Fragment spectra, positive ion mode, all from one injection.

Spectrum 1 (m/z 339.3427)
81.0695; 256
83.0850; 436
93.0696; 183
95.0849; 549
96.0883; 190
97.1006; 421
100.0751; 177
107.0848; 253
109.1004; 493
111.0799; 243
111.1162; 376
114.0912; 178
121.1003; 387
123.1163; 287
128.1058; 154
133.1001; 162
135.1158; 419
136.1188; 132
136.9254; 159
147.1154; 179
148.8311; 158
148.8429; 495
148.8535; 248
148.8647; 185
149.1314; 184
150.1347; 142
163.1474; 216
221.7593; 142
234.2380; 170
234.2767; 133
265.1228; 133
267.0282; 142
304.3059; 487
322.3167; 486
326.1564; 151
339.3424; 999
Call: Tentatively the lipid FA 22:1 amide (C22H43NO, [M+H]+). The selected precursor is its M+1 isotope peak. Estimated probability 0.70. tR 497 s. Energy setting: 27.

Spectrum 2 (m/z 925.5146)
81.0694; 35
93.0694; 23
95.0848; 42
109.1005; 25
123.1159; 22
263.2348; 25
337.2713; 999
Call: [M+H]+ of C45H82O15P2; probably DLCL 36:4, CCCCCC=CC=CCCCCCCCCC(=O)OCC(O)COP(=O)(O)OCC(O)COP(=O)(O)OCC(O)COC(=O)CCCCCCCCC=CC=CCCCCC or a near isomer. Likely class: Glycerophospholipids. Estimated probability 0.74. tR 497 s. Energy setting: 27.
Possible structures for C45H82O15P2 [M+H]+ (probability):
DLCL 36:4, CCCCCC=CC=CCCCCCCCCC(=O)OCC(O)COP(=O)(O)OCC(O)COP(=O)(O)OCC(O)COC(=O)CCCCCCCCC=CC=CCCCCC 0.40
something else 0.60
Assigned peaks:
337.2713 C21H37O3+
95.0848 C7H11+

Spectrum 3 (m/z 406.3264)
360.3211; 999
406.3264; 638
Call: Tentative composition C23H45NNaO3+. A better scan would help confirm this. Estimated probability 0.84. tR 498 s. Energy setting: 27.
Possible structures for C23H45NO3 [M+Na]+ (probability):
Serinolamide A, CCCCCCCCCCCCCC=CCCC(=O)N(C)C(CO)COC 0.11
11-(dodecanoylamino)undecanoic acid, CCCCCCCCCCCC(=O)NCCCCCCCCCCC(=O)O 0.03
something else 0.86
Assigned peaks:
406.3264 C23H45NNaO3+ (precursor)
360.3211 C22H43NNaO+

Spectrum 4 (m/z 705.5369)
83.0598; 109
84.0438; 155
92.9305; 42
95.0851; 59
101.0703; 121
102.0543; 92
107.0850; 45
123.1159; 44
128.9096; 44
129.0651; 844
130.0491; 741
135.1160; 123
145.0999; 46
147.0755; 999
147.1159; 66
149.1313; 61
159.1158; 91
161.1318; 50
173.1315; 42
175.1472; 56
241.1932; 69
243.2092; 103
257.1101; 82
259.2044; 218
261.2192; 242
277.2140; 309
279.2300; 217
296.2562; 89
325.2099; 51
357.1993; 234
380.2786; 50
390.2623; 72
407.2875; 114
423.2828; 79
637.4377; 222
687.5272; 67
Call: By mass alone: 161.1318 C12H17+, 159.1158 C12H15+, 147.1159 C11H15+, 135.1160 C10H15+, 130.0491 C5H8NO3+, 102.0543 C4H8NO2+, 101.0703 C4H9N2O+, 95.0851 C7H11+, 84.0438 C4H6NO+, 83.0598 C4H7N2+. No formula scored well. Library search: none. tR 498 s. Energy setting: 27.

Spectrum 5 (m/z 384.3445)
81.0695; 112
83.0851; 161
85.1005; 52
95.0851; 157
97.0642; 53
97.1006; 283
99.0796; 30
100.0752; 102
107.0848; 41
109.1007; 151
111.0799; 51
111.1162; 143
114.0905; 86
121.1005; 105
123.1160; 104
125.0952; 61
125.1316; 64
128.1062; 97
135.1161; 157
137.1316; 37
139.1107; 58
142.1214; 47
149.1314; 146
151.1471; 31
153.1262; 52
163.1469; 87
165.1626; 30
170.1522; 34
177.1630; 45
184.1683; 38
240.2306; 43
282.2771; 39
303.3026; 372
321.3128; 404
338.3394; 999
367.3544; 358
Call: Tentative composition C23H46NO3+. Estimated probability 0.56. tR 498 s. Energy setting: 27.
Assigned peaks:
338.3394 C22H44NO+
321.3128 C22H41O+
303.3026 C22H39+
240.2306 C15H30NO+
177.1630 C13H21+
163.1469 C12H19+
153.1262 C10H17O+
149.1314 C11H17+
142.1214 C8H16NO+
139.1107 C9H15O+
135.1161 C10H15+
128.1062 C7H14NO+
125.1316 C9H17+
125.0952 C8H13O+
123.1160 C9H15+
121.1005 C9H13+
114.0905 C6H12NO+
111.1162 C8H15+
111.0799 C7H11O+
109.1007 C8H13+
107.0848 C8H11+
100.0752 C5H10NO+
97.1006 C7H13+
97.0642 C6H9O+
95.0851 C7H11+
85.1005 C6H13+
83.0851 C6H11+
81.0695 C6H9+

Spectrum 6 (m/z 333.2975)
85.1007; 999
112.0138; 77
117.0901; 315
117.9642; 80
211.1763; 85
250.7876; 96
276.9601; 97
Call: Likely formula C19H40O4 ([M+H]+, ion C19H41O4+). A better scan would help confirm this. Estimated probability 0.72. tR 498 s. Energy setting: 27.
Assigned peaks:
117.0901 C6H13O2+
85.1007 C6H13+

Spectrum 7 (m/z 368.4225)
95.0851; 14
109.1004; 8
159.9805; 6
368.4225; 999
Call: Tentative composition C25H54N+. A better scan would help confirm this. tR 498 s. Energy setting: 27.

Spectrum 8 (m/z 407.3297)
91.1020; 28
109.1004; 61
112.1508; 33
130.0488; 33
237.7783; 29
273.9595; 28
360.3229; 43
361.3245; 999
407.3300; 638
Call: Tentative composition C23H45NNaO3+. The selected precursor is its M+1 isotope peak. tR 498 s. Energy setting: 27.

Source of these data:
Organism or sample type: Helicoverpa armigera
Mass spectrometer: Thermo Fusion Tribrid Orbitrap
Sample metadata: material: whole larvae; time: early response (0.5-6 h); treatment: artificial diet (control); medium: artificial diet; method: positive mode; sample source: Early
Data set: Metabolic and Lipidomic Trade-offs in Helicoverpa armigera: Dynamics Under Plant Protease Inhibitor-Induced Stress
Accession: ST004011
